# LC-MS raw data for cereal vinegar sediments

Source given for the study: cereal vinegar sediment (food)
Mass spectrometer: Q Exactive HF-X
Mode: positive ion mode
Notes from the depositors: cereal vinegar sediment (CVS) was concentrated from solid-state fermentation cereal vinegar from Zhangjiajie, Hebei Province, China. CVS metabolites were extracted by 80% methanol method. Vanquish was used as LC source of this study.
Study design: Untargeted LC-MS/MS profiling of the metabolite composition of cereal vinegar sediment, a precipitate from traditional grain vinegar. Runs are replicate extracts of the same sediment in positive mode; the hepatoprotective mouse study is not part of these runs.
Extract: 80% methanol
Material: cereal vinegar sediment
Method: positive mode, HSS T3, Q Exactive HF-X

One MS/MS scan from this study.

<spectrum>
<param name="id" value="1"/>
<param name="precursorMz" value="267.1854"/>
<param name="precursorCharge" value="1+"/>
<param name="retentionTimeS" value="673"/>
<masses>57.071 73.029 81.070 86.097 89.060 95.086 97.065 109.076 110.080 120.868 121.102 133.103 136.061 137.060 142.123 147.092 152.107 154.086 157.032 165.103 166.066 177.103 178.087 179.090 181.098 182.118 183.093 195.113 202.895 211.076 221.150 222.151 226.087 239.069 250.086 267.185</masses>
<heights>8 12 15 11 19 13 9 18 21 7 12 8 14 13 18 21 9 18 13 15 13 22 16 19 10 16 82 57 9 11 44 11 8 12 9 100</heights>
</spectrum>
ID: Low-mass fragments fit 166.066 C12H8N+, 147.092 C9H11N2+, 121.102 C9H13+, 109.076 C6H9N2+, 95.086 C7H11+, 89.060 C4H9O2+, 86.097 C5H12N+, 81.070 C6H9+, 57.071 C4H9+. Often a marker: 89.060 (polyethylene glycol unit); isomers are possible.
